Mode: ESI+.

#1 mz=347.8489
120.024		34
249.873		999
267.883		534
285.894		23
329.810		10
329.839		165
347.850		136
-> Reads as inorganic or metal-containing ion. (p = 0.80). Elutes at 12.5 min.

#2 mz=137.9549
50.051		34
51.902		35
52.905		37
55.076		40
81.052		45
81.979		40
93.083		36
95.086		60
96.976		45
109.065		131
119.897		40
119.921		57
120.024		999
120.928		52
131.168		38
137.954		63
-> Best ion formula, uncertain: C2H5BrNO+. This scan alone may not settle the call. Much of the strong signal is not assigned to this ion. Elutes at 11.8 min.

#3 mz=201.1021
53.939		11
60.023		11
94.088		11
101.026		11
108.044		999 = C6H6NO+ (C6H7N lost)
120.024		214
138.090		12
141.909		11
145.101		16
156.994		15
159.117		27
159.945		76
161.042		12
170.998		20
174.033		34
177.956		26
178.911		25
183.102		18
184.076		99 = C12H10NO+ (NH3 lost)
187.917		22
191.924		380
201.102		21 = C12H13N2O+ (precursor)
-> C12H13N2O+; most likely C12H12N2O as [M+H]+. No structure assigned. Likely class: Benzene and substituted derivatives. (p = 0.89). Elutes at 12.6 min.
Possible structures for C12H12N2O [M+H]+ (probability): 0.21 4,4`-Oxydianiline, Nc1ccc(Oc2ccc(N)cc2)cc1 | 0.13 2-(2-aminophenoxy)aniline, Nc1ccccc1Oc1ccccc1N | 0.66 other

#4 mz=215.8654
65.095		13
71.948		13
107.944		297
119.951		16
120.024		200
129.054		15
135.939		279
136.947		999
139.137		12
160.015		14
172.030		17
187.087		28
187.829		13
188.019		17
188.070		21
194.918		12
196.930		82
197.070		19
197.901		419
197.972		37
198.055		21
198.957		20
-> Reads as inorganic or metal-containing ion. (p = 0.80). Elutes at 12.7 min.

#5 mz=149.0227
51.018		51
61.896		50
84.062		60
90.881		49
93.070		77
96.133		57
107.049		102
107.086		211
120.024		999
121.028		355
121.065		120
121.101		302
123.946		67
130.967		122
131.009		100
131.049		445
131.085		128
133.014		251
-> Best ion formula, uncertain: C8H5O3+. This spectrum alone may not be enough to confirm it. Much of the strong signal is not assigned to this ion. Elutes at 12.6 min.

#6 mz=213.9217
64.009		22
64.973		21
81.895		22
113.892		23
119.951		25
120.024		382
137.001		21
141.001		72
152.902		24
158.027		420
169.930		156
170.026		60
170.914		45
186.933		47
187.782		21
190.874		21
195.863		30
195.912		999 = C5HCl3NO+ (H2O lost)
195.959		24
196.134		49
197.095		49
213.923		555 = C5H3Cl3NO2+ (precursor)
-> C5H3Cl3NO2+; most likely C5H2Cl3NO2 as [M+H]+. No structure assigned. (p = 0.86). Elutes at 12.9 min.
Possible structures for C5H2Cl3NO2 [M+H]+ (probability): 0.29 3,4,5-trichloro-1H-pyrrole-2-carboxylic acid, O=C(O)c1[nH]c(Cl)c(Cl)c1Cl | 0.04 1,4,5-trichloropyrrole-2-carboxylic acid, O=C(O)c1cc(Cl)c(Cl)n1Cl | 0.03 O=C(O)c1c(Cl)[nH]c(Cl)c1Cl (in silico) | 0.64 other

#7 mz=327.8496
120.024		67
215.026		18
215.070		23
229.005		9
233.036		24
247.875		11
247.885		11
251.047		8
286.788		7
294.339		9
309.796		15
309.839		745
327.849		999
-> Reads as inorganic or metal-containing ion. (p = 0.80). Elutes at 11.9 min.

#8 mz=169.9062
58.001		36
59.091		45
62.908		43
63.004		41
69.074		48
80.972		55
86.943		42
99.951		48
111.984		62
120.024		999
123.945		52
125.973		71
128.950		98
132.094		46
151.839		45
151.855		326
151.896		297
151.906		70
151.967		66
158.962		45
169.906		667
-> Reads as inorganic or metal-containing ion. (p = 0.80). Elutes at 12.8 min.

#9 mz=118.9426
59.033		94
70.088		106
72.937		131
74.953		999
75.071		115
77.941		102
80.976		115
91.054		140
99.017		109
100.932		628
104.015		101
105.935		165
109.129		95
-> Reads as inorganic or metal-containing ion. (p = 0.80). Elutes at 12.6 min.

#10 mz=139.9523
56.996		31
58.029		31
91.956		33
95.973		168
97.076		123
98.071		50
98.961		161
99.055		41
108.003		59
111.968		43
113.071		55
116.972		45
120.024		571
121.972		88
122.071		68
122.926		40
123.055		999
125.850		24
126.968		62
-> Unknown. Elutes at 12.6 min.

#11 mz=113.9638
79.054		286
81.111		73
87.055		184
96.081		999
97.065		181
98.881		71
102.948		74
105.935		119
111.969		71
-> Unassigned. Elutes at 12.3 min.

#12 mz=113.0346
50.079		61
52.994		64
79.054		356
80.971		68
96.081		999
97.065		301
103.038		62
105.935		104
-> Best ion formula, uncertain: C4H5N2O2+. Much of the strong signal is not assigned to this ion. Elutes at 12.5 min.

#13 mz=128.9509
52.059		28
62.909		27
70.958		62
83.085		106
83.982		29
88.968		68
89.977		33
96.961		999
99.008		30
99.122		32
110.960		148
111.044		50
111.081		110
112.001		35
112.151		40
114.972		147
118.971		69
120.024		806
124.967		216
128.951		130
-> Reads as inorganic or metal-containing ion. (p = 0.80). Elutes at 12.5 min.

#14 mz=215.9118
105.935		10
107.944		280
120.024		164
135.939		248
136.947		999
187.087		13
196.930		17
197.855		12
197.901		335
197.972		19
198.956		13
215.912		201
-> Reads as inorganic or metal-containing ion. (p = 0.80). Elutes at 12.0 min.

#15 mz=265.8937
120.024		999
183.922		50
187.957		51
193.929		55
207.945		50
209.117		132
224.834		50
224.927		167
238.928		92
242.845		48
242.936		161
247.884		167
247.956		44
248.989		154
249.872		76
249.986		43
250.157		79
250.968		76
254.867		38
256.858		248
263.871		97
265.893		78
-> Reads as inorganic or metal-containing ion. (p = 0.80). Elutes at 11.9 min.

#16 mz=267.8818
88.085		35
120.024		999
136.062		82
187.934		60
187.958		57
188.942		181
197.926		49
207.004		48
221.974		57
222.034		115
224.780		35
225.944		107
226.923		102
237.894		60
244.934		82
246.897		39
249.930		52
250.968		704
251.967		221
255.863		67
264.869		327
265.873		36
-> Reads as inorganic or metal-containing ion. (p = 0.80). Elutes at 12.9 min.

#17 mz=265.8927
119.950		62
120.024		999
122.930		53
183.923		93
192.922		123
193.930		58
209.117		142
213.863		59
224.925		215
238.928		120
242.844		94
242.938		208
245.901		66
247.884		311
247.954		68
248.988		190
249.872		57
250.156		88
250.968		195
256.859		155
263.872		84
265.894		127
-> Reads as inorganic or metal-containing ion. (p = 0.80). Elutes at 12.9 min.

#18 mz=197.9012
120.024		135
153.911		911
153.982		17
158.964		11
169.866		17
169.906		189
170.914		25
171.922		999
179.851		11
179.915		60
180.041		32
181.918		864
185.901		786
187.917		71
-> Reads as inorganic or metal-containing ion. (p = 0.80). Elutes at 12.5 min.

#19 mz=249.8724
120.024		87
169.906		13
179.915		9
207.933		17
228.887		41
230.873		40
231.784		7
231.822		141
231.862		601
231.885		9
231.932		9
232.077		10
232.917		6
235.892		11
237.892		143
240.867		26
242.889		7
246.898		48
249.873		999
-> Reads as inorganic or metal-containing ion. (p = 0.80). Elutes at 12.7 min.

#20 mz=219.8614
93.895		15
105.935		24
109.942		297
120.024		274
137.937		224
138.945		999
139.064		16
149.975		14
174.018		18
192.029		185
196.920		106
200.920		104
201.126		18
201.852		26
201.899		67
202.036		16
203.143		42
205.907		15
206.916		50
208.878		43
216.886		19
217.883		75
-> Reads as inorganic or metal-containing ion. (p = 0.80). Elutes at 12.5 min.

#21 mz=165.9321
97.942		36
106.949		11
120.024		136
121.942		11
122.926		23
123.976		419
137.955		42
147.081		15
147.911		15
148.906		999 = C3H2BrS+ (NH3 lost)
-> Best ion formula, uncertain: C3H5BrNS+. (p = 0.54). Elutes at 12.8 min.

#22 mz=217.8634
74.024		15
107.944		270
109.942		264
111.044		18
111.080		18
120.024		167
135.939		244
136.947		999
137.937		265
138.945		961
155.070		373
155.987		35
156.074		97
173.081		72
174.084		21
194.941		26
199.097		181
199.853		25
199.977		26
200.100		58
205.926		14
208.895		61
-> Reads as inorganic or metal-containing ion. (p = 0.80). Elutes at 12.3 min.

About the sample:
Source given for the study: environmental samples
Mass spectrometer: LTQ Orbitrap Velos Pro
Study design: Stream water from hydraulic-fracturing-impacted and unimpacted streams was amended with the biocide DBNPA and incubated in microcosms. The study looks for DBNPA degradation products and brominated by-products over time in biotic and abiotic microcosms.
Sample: material: stream water; health: hydraulic fracturing unimpacted; setting: East Elk stream; treatment: DBNPA biocide; time: day 14; microcosm type: biotic
Dataset: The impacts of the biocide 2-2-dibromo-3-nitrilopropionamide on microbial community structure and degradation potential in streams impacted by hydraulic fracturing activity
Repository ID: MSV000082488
